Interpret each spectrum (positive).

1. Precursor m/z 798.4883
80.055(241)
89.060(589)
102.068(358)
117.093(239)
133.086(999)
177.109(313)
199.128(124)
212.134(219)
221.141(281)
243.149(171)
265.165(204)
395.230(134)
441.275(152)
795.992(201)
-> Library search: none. No confident formula. By mass alone: 89.060 C4H9O2+. Observed at 4.4 min.

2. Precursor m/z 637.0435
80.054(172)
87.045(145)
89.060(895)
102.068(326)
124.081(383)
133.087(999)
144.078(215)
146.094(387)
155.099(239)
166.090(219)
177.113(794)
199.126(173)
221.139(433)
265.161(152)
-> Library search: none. No confident formula. By mass alone: 89.060 C4H9O2+, 87.045 C4H7O2+. Observed at 4.4 min.

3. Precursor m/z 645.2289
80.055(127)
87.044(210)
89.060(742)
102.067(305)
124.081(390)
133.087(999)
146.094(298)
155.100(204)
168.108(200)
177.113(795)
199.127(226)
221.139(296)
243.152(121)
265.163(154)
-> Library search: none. No confident formula. By mass alone: 89.060 C4H9O2+, 87.044 C4H7O2+. Observed at 4.5 min.

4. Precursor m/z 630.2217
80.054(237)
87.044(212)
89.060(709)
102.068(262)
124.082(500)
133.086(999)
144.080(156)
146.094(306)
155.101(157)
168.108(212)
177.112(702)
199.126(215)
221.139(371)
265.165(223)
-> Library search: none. No confident formula. By mass alone: 89.060 C4H9O2+, 87.044 C4H7O2+. Observed at 4.5 min.

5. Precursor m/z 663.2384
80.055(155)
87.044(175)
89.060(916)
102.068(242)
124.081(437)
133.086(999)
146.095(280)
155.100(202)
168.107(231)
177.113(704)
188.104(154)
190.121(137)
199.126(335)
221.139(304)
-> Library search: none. No confident formula. By mass alone: 89.060 C4H9O2+, 87.044 C4H7O2+. Observed at 4.5 min.

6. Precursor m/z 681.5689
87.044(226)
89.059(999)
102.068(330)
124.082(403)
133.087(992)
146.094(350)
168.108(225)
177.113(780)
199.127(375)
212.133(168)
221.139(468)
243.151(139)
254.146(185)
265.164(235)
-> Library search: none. No confident formula. By mass alone: 89.059 C4H9O2+, 87.044 C4H7O2+. Observed at 4.5 min.

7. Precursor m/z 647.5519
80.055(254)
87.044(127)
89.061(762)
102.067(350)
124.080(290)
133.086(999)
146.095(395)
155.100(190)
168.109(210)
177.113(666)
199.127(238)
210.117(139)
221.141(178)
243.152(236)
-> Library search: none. No confident formula. By mass alone: 146.095 C10H12N+, 89.061 C4H9O2+, 87.044 C4H7O2+. Observed at 4.5 min.

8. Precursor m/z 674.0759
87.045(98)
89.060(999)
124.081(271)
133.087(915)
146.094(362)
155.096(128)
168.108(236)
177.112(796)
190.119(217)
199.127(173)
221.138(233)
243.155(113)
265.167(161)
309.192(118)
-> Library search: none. No confident formula. By mass alone: 89.060 C4H9O2+. Observed at 4.5 min.

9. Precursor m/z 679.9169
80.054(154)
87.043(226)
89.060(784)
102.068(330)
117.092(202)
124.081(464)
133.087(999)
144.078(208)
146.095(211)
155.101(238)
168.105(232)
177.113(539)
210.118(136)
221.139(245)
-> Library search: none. No confident formula. By mass alone: 117.092 C6H13O2+, 89.060 C4H9O2+, 87.043 C4H7O2+. Observed at 4.5 min.

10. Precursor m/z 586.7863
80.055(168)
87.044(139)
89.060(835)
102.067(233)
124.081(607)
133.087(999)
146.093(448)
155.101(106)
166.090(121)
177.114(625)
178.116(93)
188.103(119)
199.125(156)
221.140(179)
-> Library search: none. No confident formula. By mass alone: 89.060 C4H9O2+, 87.044 C4H7O2+. Observed at 4.5 min.

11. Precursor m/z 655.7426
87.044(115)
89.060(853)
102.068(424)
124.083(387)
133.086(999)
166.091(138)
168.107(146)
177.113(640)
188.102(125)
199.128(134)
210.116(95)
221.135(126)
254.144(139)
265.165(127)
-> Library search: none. No confident formula. By mass alone: 89.060 C4H9O2+, 87.044 C4H7O2+. Observed at 4.5 min.

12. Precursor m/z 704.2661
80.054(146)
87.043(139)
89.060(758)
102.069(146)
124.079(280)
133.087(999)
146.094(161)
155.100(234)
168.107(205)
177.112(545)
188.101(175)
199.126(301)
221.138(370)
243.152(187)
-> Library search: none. No confident formula. By mass alone: 89.060 C4H9O2+, 87.043 C4H7O2+. Observed at 4.5 min.

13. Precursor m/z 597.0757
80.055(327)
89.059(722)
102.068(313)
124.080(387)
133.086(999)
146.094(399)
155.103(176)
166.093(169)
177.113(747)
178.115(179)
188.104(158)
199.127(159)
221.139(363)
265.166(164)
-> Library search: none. No confident formula. By mass alone: 89.059 C4H9O2+. Observed at 4.5 min.

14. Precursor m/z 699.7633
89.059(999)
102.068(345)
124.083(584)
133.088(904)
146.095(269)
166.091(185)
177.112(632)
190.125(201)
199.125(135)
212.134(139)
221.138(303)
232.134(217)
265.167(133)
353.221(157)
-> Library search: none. No confident formula. By mass alone: 89.059 C4H9O2+. Observed at 4.5 min.

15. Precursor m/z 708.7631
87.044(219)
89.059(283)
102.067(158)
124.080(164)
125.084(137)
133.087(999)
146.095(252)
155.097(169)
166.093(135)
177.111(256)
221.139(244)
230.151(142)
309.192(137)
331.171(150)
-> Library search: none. No confident formula. By mass alone: 146.095 C10H12N+, 89.059 C4H9O2+, 87.044 C4H7O2+. Observed at 4.5 min.

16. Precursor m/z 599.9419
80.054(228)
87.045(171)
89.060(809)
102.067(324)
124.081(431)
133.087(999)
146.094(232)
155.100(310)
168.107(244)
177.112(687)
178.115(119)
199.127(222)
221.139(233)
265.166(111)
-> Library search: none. No confident formula. By mass alone: 89.060 C4H9O2+, 87.045 C4H7O2+. Observed at 4.5 min.

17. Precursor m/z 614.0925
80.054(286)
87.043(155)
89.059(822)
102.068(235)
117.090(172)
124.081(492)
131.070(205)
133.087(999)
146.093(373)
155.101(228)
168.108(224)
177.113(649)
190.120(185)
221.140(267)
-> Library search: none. No confident formula. By mass alone: 89.059 C4H9O2+, 87.043 C4H7O2+. Observed at 4.5 min.

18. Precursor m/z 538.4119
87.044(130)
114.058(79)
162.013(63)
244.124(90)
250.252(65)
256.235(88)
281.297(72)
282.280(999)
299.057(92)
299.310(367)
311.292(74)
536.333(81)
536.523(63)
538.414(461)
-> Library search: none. No confident formula. By mass alone: 87.044 C4H7O2+. Observed at 9.3 min.

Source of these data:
Species: Homo sapiens
Instrument: maXis
Study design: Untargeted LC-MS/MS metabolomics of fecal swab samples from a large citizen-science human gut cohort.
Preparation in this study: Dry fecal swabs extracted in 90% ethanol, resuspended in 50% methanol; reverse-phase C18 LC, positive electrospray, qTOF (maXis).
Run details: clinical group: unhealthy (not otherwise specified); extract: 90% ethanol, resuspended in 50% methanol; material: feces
Study: AmericanGut3K dataset
Repository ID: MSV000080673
